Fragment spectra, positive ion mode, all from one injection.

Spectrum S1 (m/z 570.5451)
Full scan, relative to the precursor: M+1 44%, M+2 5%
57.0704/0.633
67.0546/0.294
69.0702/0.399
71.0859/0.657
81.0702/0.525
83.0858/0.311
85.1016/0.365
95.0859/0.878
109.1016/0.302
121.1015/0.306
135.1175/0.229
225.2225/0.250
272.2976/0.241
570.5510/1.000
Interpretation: Ranked ion formulas (unconfirmed): C35H72NO4+ (score 0.79, explains 93%). Under C35H72NO4+: assigned ions: 272.2976 C17H38NO+, 225.2225 C15H29O+, 135.1175 C10H15+, 121.1015 C9H13+, 109.1016 C8H13+, 95.0859 C7H11+, 85.1016 C6H13+, 83.0858 C6H11+, 81.0702 C6H9+, 71.0859 C5H11+, 69.0702 C5H9+, 67.0546 C5H7+, 57.0704 C4H9+. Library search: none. tR 9.9 min. Energy setting: 27.5.

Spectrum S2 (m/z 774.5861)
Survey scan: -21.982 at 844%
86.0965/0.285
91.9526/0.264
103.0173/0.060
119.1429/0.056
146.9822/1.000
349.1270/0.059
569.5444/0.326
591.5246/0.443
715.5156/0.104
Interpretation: Neutral losses: C3H9N to 715.5156. No confident formula. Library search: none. tR 9.9 min. Energy setting: 27.5.

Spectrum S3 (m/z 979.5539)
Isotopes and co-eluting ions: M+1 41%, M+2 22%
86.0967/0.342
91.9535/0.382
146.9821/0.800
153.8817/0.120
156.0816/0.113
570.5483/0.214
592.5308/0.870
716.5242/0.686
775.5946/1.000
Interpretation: No confident formula. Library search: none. tR 9.9 min. Energy setting: 27.5.

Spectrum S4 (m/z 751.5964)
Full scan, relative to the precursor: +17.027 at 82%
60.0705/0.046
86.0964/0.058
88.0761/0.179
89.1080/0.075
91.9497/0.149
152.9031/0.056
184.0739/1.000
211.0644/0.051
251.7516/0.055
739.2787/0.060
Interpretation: No confident formula. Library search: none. tR 10.0 min. Energy setting: 27.5.

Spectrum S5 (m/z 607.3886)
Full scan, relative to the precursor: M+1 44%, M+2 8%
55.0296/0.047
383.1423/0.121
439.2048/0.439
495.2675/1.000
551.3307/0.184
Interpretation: Ion C38H56O4P+, likely [M+H]+ of C38H55O4P; structure open. Likely class: Organic phosphoric acids and derivatives. Confidence 0.88. tR 10.0 min. Energy setting: 27.5.
Chance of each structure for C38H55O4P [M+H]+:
CC(C)(C)c1ccc(OP(=O)(Oc2ccc(C(C)(C)C)cc2C(C)(C)C)Oc2ccc(C(C)(C)C)cc2C(C)(C)C)cc1 (in silico) 0.16
(2-tert-butylphenyl) bis(2,4-ditert-butylphenyl) phosphate, CC(C)(C)c1ccc(OP(=O)(Oc2ccccc2C(C)(C)C)Oc2ccc(C(C)(C)C)cc2C(C)(C)C)c(C(C)(C)C)c1 0.04
other 0.80
Assigned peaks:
383.1423 C22H24O4P+
439.2048 C26H32O4P+
495.2675 C30H40O4P+
551.3307 C34H48O4P+ loss of C4H8

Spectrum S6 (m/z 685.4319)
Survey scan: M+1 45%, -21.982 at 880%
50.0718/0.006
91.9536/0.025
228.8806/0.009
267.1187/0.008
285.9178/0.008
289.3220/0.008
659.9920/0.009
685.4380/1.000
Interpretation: Best ion formula, uncertain: C42H63NaO4P+. Another ion of the same compound would help confirm this. tR 10.0 min. Energy setting: 27.5.

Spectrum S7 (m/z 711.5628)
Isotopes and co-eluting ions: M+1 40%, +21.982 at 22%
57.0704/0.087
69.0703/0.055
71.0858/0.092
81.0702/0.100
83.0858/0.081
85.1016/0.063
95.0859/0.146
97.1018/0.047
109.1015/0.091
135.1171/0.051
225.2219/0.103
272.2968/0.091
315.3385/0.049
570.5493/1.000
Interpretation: Neutral losses: C2H8NO4P to 570.5493. No confident formula. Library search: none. tR 10.0 min. Energy setting: 27.5.

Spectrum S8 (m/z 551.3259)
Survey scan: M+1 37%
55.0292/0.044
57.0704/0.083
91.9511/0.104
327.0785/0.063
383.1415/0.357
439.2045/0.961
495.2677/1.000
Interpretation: Tentatively bis(2,4-ditert-butylphenyl) phenyl phosphate, CC(C)(C)c1ccc(OP(=O)(Oc2ccccc2)Oc2ccc(C(C)(C)C)cc2C(C)(C)C)c(C(C)(C)C)c1 (C34H47O4P, [M+H]+). Confidence 0.54. tR 10.0 min. Energy setting: 27.5.
Chance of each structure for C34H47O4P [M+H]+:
bis(2,4-ditert-butylphenyl) phenyl phosphate, CC(C)(C)c1ccc(OP(=O)(Oc2ccccc2)Oc2ccc(C(C)(C)C)cc2C(C)(C)C)c(C(C)(C)C)c1 0.54
other 0.46
Assigned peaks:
57.0704 C4H9+
327.0785 C18H16O4P+
383.1415 C22H24O4P+
439.2045 C26H32O4P+
495.2677 C30H40O4P+ loss of C4H8

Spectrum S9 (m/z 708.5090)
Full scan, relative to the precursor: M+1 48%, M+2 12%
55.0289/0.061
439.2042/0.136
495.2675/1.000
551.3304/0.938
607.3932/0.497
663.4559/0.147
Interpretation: Neutral losses: C2H7N to 663.4559. No confident formula. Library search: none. tR 10.1 min. Energy setting: 27.5.

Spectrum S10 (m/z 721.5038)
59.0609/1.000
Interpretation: Best ion formula, uncertain: C44H70N2O4P+. Another ion of the same compound would help confirm this. Confidence 0.65. tR 10.1 min. Energy setting: 27.5.
Assigned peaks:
59.0609 C2H7N2+

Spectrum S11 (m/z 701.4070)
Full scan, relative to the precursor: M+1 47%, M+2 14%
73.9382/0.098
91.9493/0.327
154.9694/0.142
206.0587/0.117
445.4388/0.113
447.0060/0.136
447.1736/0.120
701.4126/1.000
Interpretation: Best ion formula, uncertain: C42H63KO4P+. Another ion of the same compound would help confirm this. tR 10.1 min. Energy setting: 27.5.

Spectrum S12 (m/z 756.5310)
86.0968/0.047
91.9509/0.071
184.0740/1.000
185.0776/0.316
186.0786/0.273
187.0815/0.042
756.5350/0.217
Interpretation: Likely the lipid PC O-32:1 (C40H80NO7P, [M+K]+). Another ion of the same compound would help confirm this. Confidence 0.73. The spectrum may be mixed. tR 10.1 min. Energy setting: 27.5.
Assigned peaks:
86.0968 C5H12N+
756.5350 C40H80KNO7P+ (precursor)

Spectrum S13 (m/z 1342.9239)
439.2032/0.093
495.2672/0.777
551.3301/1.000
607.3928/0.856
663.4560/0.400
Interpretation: Ion formula C84H130NO8P2+; adduct and structure open. Another ion of the same compound would help confirm this. Much of the strong signal is not assigned to this ion. tR 10.1 min. Energy setting: 27.5.

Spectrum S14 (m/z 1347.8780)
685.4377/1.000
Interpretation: Ion formula C84H126NaO8P2+; adduct and structure open. Another ion of the same compound would help confirm this. Much of the strong signal is not assigned to this ion. tR 10.1 min. Energy setting: 27.5.

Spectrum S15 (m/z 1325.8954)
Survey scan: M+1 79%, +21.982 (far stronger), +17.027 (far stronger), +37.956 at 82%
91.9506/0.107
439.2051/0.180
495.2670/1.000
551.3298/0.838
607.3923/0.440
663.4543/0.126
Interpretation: Ion formula C84H127O8P2+; adduct and structure open. Another ion of the same compound would help confirm this. Much of the strong signal is not assigned to this ion. tR 10.1 min. Energy setting: 27.5.

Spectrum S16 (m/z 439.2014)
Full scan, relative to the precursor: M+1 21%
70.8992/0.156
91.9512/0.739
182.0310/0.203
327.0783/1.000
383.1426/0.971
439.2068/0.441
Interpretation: Best ion formula, uncertain: C26H32O4P+. Confidence 0.76. tR 10.1 min. Energy setting: 27.5.
Chance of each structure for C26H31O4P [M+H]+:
bis(2-tert-butylphenyl) phenyl phosphate, CC(C)(C)c1ccccc1OP(=O)(Oc1ccccc1)Oc1ccccc1C(C)(C)C 0.16
bis(4-tert-butylphenyl) phenyl phosphate, CC(C)(C)c1ccc(OP(=O)(Oc2ccccc2)Oc2ccc(C(C)(C)C)cc2)cc1 0.14
other 0.70
Assigned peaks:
327.0783 C18H16O4P+
383.1426 C22H24O4P+ loss of C4H8
439.2068 C26H32O4P+ (precursor)

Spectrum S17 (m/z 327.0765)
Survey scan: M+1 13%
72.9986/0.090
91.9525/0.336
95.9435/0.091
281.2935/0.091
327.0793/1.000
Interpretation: Ion formula C18H16O4P+; adduct and structure open. Possibly formed in the source. tR 10.1 min. Energy setting: 27.5.

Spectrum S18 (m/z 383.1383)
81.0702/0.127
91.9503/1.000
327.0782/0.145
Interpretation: Ion formula C22H24O4P+; adduct and structure open. Possibly formed in the source. tR 10.1 min. Energy setting: 27.5.

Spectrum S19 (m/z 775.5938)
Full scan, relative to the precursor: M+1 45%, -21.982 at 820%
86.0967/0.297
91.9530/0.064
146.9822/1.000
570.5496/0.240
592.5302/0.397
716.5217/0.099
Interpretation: Ion formula C42H84N2O8P+; adduct and structure open. Another ion of the same compound would help confirm this. Much of the strong signal is not assigned to this ion. tR 10.3 min. Energy setting: 27.5.

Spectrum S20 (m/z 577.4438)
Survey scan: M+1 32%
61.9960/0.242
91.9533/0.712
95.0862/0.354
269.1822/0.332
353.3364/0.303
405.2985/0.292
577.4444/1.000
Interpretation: Best ion formula, uncertain: C33H62NaO6+. tR 10.4 min. Energy setting: 27.5.

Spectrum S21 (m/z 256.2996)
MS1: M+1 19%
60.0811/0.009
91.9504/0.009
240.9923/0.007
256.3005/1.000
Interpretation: Ion formula C17H38N+; adduct and structure open. tR 10.5 min. Energy setting: 27.5.

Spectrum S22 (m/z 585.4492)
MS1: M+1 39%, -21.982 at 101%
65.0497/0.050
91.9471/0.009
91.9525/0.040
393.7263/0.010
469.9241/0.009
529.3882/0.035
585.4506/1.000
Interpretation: Ion formula C35H62NaO5+; adduct and structure open. Another ion of the same compound would help confirm this. tR 10.6 min. Energy setting: 27.5.

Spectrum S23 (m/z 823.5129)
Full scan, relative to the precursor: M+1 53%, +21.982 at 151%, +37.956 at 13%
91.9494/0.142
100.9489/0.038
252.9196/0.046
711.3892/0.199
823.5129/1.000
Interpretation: Ion C48H67N6O6+, likely [M+H]+ of C48H66N6O6; structure open. tR 10.6 min. Energy setting: 27.5.

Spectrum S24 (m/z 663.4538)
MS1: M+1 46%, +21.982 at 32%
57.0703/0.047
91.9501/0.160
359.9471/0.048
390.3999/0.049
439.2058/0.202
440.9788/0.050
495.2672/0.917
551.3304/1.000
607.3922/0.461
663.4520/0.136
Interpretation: [M+H]+ of C42H63O4P; probably Tris(2,4-di-tert-butylphenyl)phosphate, CC(C)(C)c1ccc(OP(=O)(Oc2ccc(C(C)(C)C)cc2C(C)(C)C)Oc2ccc(C(C)(C)C)cc2C(C)(C)C)c(C(C)(C)C)c1 or a near isomer. Likely class: Organic phosphoric acids and derivatives. Confidence 0.75. tR 10.8 min. Energy setting: 27.5.
Chance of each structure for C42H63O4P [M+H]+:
Tris(2,4-di-tert-butylphenyl)phosphate, CC(C)(C)c1ccc(OP(=O)(Oc2ccc(C(C)(C)C)cc2C(C)(C)C)Oc2ccc(C(C)(C)C)cc2C(C)(C)C)c(C(C)(C)C)c1 0.40
tris(3,5-ditert-butylphenyl) phosphate, CC(C)(C)c1cc(OP(=O)(Oc2cc(C(C)(C)C)cc(C(C)(C)C)c2)Oc2cc(C(C)(C)C)cc(C(C)(C)C)c2)cc(C(C)(C)C)c1 0.04
other 0.56
Assigned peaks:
57.0703 C4H9+
439.2058 C26H32O4P+
495.2672 C30H40O4P+
551.3304 C34H48O4P+
607.3922 C38H56O4P+ loss of C4H8
663.4520 C42H64O4P+ (precursor)

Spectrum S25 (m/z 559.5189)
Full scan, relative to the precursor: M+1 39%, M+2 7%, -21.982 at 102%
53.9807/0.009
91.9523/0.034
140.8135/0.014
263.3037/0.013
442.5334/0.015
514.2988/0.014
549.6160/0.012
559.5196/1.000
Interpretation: Ion formula C34H68N2NaO2+; adduct and structure open. Another ion of the same compound would help confirm this. tR 11.3 min. Energy setting: 27.5.

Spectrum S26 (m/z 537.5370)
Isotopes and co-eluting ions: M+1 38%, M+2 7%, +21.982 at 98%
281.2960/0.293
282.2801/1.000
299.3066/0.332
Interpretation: [M+H]+ of C34H68N2O2; probably N-[2-(hexadecanoylamino)ethyl]hexadecanamide, CCCCCCCCCCCCCCCC(=O)NCCNC(=O)CCCCCCCCCCCCCCC or a near isomer. Confidence 0.73. tR 11.3 min. Energy setting: 27.5.
Chance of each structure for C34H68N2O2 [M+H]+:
N-[2-(hexadecanoylamino)ethyl]hexadecanamide, CCCCCCCCCCCCCCCC(=O)NCCNC(=O)CCCCCCCCCCCCCCC 0.73
2-hexyl-N-[2-(2-hexyldecanoylamino)ethyl]decanamide, CCCCCCCCC(CCCCCC)C(=O)NCCNC(=O)C(CCCCCC)CCCCCCCC 0.04
other 0.23
Assigned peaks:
281.2960 C18H37N2+
282.2801 C18H36NO+
299.3066 C18H39N2O+

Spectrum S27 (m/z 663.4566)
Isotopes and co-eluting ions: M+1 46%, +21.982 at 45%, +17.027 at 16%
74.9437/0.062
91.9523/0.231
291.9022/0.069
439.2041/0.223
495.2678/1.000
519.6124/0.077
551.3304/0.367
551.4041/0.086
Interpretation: [M+H]+ of C42H63O4P, probably Tris(2,4-di-tert-butylphenyl)phosphate, CC(C)(C)c1ccc(OP(=O)(Oc2ccc(C(C)(C)C)cc2C(C)(C)C)Oc2ccc(C(C)(C)C)cc2C(C)(C)C)c(C(C)(C)C)c1. Confidence 0.76. tR 11.6 min. Energy setting: 27.5.
Chance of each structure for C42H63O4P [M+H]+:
Tris(2,4-di-tert-butylphenyl)phosphate, CC(C)(C)c1ccc(OP(=O)(Oc2ccc(C(C)(C)C)cc2C(C)(C)C)Oc2ccc(C(C)(C)C)cc2C(C)(C)C)c(C(C)(C)C)c1 0.76
tris(3,5-ditert-butylphenyl) phosphate, CC(C)(C)c1cc(OP(=O)(Oc2cc(C(C)(C)C)cc(C(C)(C)C)c2)Oc2cc(C(C)(C)C)cc(C(C)(C)C)c2)cc(C(C)(C)C)c1 0.04
other 0.20
Assigned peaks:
439.2041 C26H32O4P+
495.2678 C30H40O4P+
551.3304 C34H48O4P+

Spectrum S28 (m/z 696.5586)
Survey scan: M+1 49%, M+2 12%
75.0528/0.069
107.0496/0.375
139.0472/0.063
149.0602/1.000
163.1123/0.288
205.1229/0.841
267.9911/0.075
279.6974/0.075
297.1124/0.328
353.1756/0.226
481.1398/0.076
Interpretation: Ranked ion formulas (unconfirmed): C44H74NO5+ (score 0.26, explains 80%). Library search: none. tR 12.4 min. Energy setting: 27.5.

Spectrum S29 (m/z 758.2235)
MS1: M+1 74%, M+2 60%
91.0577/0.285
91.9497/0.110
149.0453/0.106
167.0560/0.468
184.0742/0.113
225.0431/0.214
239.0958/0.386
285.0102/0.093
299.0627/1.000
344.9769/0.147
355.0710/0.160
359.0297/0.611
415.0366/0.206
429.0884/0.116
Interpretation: Likely siloxane background ion. Confidence 0.95. tR 12.4 min. Energy setting: 27.5.

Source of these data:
Acquired on: Thermo Q Exactive Orbitrap
Run type: blank
Project: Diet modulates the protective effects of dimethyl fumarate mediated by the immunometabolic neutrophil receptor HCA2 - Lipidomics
